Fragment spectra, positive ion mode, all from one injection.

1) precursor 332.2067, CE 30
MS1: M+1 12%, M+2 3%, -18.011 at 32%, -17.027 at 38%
169.0859[100] C9H13O3+,102.4579[50],52.1461[48]
Result: Best ion formula, uncertain: C16H30NO6+. A better scan would help confirm this. Estimated probability 0.88. tR 9 s.

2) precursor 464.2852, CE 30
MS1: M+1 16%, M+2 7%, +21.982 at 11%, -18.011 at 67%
97.0646[100] C6H9O+,99.0442[82] C5H7O2+,60.9886[77],228.0888[67],102.1281[67] C6H16N+,88.1118[62] C5H14N+
Result: Best ion formula, uncertain: C22H42NO9+. Another ion of the same compound would help confirm this. Estimated probability 0.77. tR 9 s.

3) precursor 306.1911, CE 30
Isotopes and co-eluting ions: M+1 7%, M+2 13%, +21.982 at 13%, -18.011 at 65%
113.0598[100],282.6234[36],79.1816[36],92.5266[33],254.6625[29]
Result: The ion is C14H28NO6+. A better scan would help confirm this. Some main peaks are unassigned, so the spectrum may be mixed. tR 9 s.

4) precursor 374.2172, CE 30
88.1122[100] C5H14N+,113.0600[45] C6H9O2+,123.0803[41] C8H11O+,65.9487[36],111.0797[34] C7H11O+,259.1162[32] C12H19O6+,74.0969[32] C4H12N+,67.0125[30]
Result: Best ion formula, uncertain: C18H32NO7+. Estimated probability 0.65. The spectrum may be mixed. tR 9 s.

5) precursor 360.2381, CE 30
88.1118[100] C5H14N+,169.3129[26],96.6847[23],196.7323[22],265.1266[22]
Result: The ion is C18H34NO6+. A better scan would help confirm this. Estimated probability 0.90. The spectrum may be mixed. tR 9 s.

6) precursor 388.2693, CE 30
88.1117[100] C5H14N+,117.1556[17],276.3369[15],77.9736[15],156.9361[14],169.0220[13]
Result: Best ion formula, uncertain: C20H38NO6+. Estimated probability 0.58. The spectrum may be mixed. tR 9 s.
Ranked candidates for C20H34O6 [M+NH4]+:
- TXB2, CCCCCC(O)C=CC1OC(O)CC(O)C1CC=CCCCC(=O)O: 0.13
- other: 0.87

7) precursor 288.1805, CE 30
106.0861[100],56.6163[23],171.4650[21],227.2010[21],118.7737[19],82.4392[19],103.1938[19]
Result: The ion is C14H26NO5+. A better scan would help confirm this. Some main peaks are unassigned, so the spectrum may be mixed. The spectrum may be mixed. tR 9 s.

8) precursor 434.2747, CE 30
88.1121[100] C5H14N+,74.0963[49] C4H12N+,86.9674[33],171.2047[33],57.0331[33] C3H5O+,228.8454[29]
Result: Best ion formula, uncertain: C21H40NO8+. A better scan would help confirm this. Estimated probability 0.80. The spectrum may be mixed. tR 9 s.

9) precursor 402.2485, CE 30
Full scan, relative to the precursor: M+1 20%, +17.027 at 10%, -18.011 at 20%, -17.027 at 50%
88.1120[100] C5H14N+,330.1955[45],75.9907[42],95.0855[38] C7H11+,63.0052[37]
Result: Best ion formula, uncertain: C20H36NO7+. Another ion of the same compound would help confirm this. Estimated probability 0.76. tR 9 s.

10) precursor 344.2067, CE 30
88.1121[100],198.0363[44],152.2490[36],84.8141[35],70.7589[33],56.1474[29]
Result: Best ion formula, uncertain: C17H30NO6+. A better scan would help confirm this. Some main peaks are unassigned, so the spectrum may be mixed. The spectrum may be mixed. tR 9 s.

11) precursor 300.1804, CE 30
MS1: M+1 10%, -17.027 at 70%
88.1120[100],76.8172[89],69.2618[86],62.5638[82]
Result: Best ion formula, uncertain: C15H26NO5+. A better scan would help confirm this. Some main peaks are unassigned, so the spectrum may be mixed. tR 9 s.

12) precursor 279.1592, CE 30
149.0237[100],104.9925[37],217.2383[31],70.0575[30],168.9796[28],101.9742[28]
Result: Best ion formula, uncertain: C16H23O4+. The spectrum may be mixed. tR 10 s.

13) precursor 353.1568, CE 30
123.0800[100] C8H11O+,265.1429[67] C15H21O4+,309.8161[59],109.0647[59] C7H9O+,87.9501[57],109.1015[51] C8H13+
Result: Best ion formula, uncertain: C16H26NaO7+. Another ion of the same compound would help confirm this. Estimated probability 0.65. The spectrum may be mixed. tR 10 s.

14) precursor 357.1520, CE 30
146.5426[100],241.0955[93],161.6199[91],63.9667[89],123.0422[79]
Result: The ion is C15H26NaO8+. Another ion of the same compound would help confirm this. Some main peaks are unassigned, so the spectrum may be mixed. The spectrum may be mixed. tR 10 s.

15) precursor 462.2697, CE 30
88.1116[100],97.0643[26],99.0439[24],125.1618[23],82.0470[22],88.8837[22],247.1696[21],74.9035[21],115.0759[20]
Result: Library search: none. Tentative formulas, best first: C22H40NO9+ (52% of fragment height). Under C22H40NO9+: fragment formulas: 247.1696 C16H23O2+, 115.0759 C6H11O2+, 99.0439 C5H7O2+, 97.0643 C6H9O+. The spectrum may be mixed. tR 10 s.

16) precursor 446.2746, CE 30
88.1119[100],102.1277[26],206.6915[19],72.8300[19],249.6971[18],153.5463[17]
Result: Best ion formula, uncertain: C22H40NO8+. A better scan would help confirm this. Estimated probability 0.84. The spectrum may be mixed. tR 10 s.

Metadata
Mass spectrometer: Thermo Orbitrap ID-X Tribrid
Study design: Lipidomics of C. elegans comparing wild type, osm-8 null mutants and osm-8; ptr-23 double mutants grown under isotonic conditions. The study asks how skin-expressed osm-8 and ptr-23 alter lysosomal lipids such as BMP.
Method: positive mode lipidomics, C18
Run type: pooled QC
Sample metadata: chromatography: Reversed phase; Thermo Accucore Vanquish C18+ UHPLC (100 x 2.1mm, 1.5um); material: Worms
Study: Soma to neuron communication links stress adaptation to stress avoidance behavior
